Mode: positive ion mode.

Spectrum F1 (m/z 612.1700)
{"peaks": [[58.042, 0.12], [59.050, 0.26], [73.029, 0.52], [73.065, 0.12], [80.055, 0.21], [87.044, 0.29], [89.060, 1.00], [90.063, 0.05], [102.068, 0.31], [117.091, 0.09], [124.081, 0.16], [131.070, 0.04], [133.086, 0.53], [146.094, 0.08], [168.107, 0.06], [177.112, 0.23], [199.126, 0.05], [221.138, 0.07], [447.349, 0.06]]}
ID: By mass alone: 89.060 C4H9O2+, 87.044 C4H7O2+, 73.065 C4H9O+, 73.029 C3H5O2+, 59.050 C3H7O+. Often a marker: 89.060 (polyethylene glycol unit); isomers are possible. Observed at 298 s.

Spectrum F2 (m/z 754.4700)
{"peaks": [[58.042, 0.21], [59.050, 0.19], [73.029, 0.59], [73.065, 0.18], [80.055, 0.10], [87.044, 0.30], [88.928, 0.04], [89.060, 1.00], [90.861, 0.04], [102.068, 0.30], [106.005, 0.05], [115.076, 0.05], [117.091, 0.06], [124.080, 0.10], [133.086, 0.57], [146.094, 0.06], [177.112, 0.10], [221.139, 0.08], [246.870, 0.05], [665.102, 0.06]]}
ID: By mass alone: 115.076 C6H11O2+, 89.060 C4H9O2+, 87.044 C4H7O2+, 73.065 C4H9O+, 73.029 C3H5O2+, 59.050 C3H7O+. Often a marker: 89.060 (polyethylene glycol unit); isomers are possible. Candidate ion formulas, none certain: C40H68NO12+ (81% of fragment height). Observed at 300 s.

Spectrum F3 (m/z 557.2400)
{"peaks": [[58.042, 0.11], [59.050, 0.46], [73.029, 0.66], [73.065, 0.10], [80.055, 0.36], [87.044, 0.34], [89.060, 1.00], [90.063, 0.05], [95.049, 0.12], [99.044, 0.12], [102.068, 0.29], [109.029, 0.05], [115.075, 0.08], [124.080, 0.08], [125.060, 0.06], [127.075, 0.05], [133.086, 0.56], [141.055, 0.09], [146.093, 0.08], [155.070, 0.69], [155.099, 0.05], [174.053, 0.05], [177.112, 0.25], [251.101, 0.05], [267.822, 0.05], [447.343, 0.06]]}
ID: Best ion formula, uncertain: C23H41O15+. This scan alone may not settle the call. Observed at 300 s.
Peaks:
- 59.050 = C3H7O+
- 73.029 = C3H5O2+
- 73.065 = C4H9O+
- 87.044 = C4H7O2+
- 89.060 = C4H9O2+
- 95.049 = C6H7O+
- 99.044 = C5H7O2+
- 109.029 = C6H5O2+
- 115.075 = C6H11O2+
- 125.060 = C7H9O2+
- 127.075 = C7H11O2+
- 133.086 = C6H13O3+
- 141.055 = C7H9O3+
- 155.070 = C8H11O3+
- 177.112 = C8H17O4+

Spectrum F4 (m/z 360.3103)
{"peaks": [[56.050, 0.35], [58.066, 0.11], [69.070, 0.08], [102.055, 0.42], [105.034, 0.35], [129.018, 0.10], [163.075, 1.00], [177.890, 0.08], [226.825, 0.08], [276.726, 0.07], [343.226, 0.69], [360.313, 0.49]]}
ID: By mass alone: 102.055 C4H8NO2+, 69.070 C5H9+, 58.066 C3H8N+, 56.050 C3H6N+. Observed at 311 s.

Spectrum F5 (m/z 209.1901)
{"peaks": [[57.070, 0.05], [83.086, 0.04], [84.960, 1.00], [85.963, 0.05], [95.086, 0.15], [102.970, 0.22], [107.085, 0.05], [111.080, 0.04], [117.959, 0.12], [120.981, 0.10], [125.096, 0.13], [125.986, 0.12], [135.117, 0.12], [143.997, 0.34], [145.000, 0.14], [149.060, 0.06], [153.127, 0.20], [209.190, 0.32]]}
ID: Best ion formula, uncertain: C14H25O+. Some main peaks are unassigned, so the spectrum may be mixed. Observed at 313 s.

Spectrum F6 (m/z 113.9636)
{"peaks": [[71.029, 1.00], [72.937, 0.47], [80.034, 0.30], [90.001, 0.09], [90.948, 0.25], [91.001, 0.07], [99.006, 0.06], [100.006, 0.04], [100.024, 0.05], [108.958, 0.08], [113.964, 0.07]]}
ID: Reads as iron adduct ion (FeC2H4NO+). This scan alone may not settle the call. Observed at 313 s.

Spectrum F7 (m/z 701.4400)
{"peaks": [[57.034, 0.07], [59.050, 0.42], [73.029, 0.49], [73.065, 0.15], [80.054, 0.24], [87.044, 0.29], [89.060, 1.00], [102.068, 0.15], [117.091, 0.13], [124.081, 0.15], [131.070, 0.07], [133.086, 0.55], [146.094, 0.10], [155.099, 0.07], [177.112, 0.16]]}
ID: By mass alone: 89.060 C4H9O2+, 87.044 C4H7O2+, 73.065 C4H9O+, 73.029 C3H5O2+, 59.050 C3H7O+, 57.034 C3H5O+. Often a marker: 89.060 (polyethylene glycol unit); isomers are possible. Observed at 316 s.

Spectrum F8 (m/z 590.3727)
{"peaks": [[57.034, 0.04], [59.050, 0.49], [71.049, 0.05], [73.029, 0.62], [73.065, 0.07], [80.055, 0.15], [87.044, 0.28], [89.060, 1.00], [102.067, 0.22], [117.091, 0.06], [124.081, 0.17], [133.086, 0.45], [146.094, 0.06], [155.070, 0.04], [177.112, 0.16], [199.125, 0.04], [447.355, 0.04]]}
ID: Best ion formula, uncertain: C26H56NO13+. Observed at 318 s.
Peaks:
- 57.034 = C3H5O+
- 59.050 = C3H7O+
- 71.049 = C4H7O+
- 73.029 = C3H5O2+
- 73.065 = C4H9O+
- 87.044 = C4H7O2+
- 89.060 = C4H9O2+
- 117.091 = C6H13O2+
- 133.086 = C6H13O3+
- 155.070 = C8H11O3+
- 177.112 = C8H17O4+
Candidates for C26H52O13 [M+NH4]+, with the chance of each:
- C=COCCOCCOCCOCCOCCOCCOCCOCCOCCOCCOCCOCCO, p=34%
- CC(C)(C)OC(=O)COCCOCCOCCOCCOCCOCCOCCOCCOCCOCCO, p=4%
- not listed, p=62%

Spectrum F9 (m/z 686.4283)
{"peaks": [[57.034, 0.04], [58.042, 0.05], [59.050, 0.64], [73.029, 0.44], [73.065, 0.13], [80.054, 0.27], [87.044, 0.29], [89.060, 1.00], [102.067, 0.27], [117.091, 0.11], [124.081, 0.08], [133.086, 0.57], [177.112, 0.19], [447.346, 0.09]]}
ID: By mass alone: 89.060 C4H9O2+, 87.044 C4H7O2+, 73.065 C4H9O+, 73.029 C3H5O2+, 59.050 C3H7O+. Often a marker: 89.060 (polyethylene glycol unit); isomers are possible. Observed at 319 s.

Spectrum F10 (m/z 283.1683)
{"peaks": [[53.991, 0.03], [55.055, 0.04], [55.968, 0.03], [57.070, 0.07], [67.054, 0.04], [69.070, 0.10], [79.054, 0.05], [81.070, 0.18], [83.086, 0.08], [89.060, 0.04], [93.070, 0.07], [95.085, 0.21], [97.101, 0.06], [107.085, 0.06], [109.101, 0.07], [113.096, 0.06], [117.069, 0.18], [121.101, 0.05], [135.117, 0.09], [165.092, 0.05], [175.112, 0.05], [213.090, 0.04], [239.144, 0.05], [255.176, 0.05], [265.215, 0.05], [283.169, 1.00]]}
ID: Best ion formula, uncertain: C19H23O2+. Observed at 322 s.
Peaks:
- 55.055 = C4H7+
- 57.070 = C4H9+
- 67.054 = C5H7+
- 69.070 = C5H9+
- 79.054 = C6H7+
- 81.070 = C6H9+
- 83.086 = C6H11+
- 93.070 = C7H9+
- 95.085 = C7H11+
- 97.101 = C7H13+
- 107.085 = C8H11+
- 109.101 = C8H13+
- 113.096 = C7H13O+
- 117.069 = C9H9+
- 121.101 = C9H13+
- 135.117 = C10H15+
- 165.092 = C10H13O2+
- 175.112 = C12H15O+
- 213.090 = C14H13O2+
- 239.144 = C17H19O+
- 255.176 = C18H23O+
- 283.169 = C19H23O2+ precursor

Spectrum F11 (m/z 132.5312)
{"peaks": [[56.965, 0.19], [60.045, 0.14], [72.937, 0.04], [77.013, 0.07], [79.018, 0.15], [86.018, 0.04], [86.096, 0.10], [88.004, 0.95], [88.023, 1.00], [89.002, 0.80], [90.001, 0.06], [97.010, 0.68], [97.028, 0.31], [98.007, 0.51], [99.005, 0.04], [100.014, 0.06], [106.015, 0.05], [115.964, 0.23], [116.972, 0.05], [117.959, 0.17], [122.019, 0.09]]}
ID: No confident match or formula. Observed at 323 s.

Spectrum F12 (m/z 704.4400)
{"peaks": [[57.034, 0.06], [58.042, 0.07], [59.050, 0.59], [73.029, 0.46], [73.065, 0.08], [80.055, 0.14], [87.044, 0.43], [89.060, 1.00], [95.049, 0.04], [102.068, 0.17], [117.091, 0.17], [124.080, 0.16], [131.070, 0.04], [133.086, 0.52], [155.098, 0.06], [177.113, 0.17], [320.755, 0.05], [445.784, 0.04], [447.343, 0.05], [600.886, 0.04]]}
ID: By mass alone: 89.060 C4H9O2+, 87.044 C4H7O2+, 73.065 C4H9O+, 73.029 C3H5O2+, 59.050 C3H7O+, 57.034 C3H5O+. Often a marker: 89.060 (polyethylene glycol unit); isomers are possible. Observed at 325 s.

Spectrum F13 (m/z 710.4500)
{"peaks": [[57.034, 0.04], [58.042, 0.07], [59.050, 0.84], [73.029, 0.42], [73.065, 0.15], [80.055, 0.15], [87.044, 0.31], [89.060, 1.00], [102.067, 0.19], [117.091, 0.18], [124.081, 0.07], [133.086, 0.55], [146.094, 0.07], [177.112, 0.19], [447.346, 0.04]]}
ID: By mass alone: 89.060 C4H9O2+, 87.044 C4H7O2+, 73.065 C4H9O+, 73.029 C3H5O2+, 59.050 C3H7O+. Often a marker: 89.060 (polyethylene glycol unit); isomers are possible. Candidate ion formulas, none certain: C38H64NO11+ (85% of fragment height). Observed at 325 s.

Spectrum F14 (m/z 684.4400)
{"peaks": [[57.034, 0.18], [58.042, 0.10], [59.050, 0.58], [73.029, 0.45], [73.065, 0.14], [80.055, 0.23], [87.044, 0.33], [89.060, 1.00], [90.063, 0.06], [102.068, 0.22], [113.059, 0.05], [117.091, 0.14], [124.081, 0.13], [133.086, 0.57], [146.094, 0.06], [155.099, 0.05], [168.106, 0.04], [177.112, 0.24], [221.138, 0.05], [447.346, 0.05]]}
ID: By mass alone: 89.060 C4H9O2+, 87.044 C4H7O2+, 73.065 C4H9O+, 73.029 C3H5O2+, 59.050 C3H7O+, 57.034 C3H5O+. Often a marker: 89.060 (polyethylene glycol unit); isomers are possible. Observed at 340 s.

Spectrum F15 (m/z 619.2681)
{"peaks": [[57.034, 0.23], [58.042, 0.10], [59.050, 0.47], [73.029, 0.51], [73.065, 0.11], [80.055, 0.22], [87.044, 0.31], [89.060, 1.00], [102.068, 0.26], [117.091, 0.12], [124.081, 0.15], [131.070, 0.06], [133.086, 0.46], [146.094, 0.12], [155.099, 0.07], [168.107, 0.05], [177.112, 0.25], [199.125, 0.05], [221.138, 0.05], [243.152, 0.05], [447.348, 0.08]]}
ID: By mass alone: 89.060 C4H9O2+, 87.044 C4H7O2+, 73.065 C4H9O+, 73.029 C3H5O2+, 59.050 C3H7O+, 57.034 C3H5O+. Often a marker: 89.060 (polyethylene glycol unit); isomers are possible. Observed at 341 s.

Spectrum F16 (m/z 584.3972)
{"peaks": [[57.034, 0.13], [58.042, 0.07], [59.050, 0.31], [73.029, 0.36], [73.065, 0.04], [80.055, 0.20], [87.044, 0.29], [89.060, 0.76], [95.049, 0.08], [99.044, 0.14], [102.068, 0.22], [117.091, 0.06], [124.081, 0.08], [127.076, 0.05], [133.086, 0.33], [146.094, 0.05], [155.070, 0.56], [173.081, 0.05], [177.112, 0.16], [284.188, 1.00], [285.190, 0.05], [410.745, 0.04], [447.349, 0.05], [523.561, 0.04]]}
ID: By mass alone: 89.060 C4H9O2+, 87.044 C4H7O2+, 73.029 C3H5O2+, 59.050 C3H7O+, 57.034 C3H5O+. Often a marker: 89.060 (polyethylene glycol unit); isomers are possible. Observed at 341 s.

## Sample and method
Organism: Homo sapiens
MS platform: Q Exactive
Material: saliva
Time: 10:00 h
Extract: 80% methanol
Data set: SEED - Saliva Dataset
Tags: saliva, human, SEED
Repository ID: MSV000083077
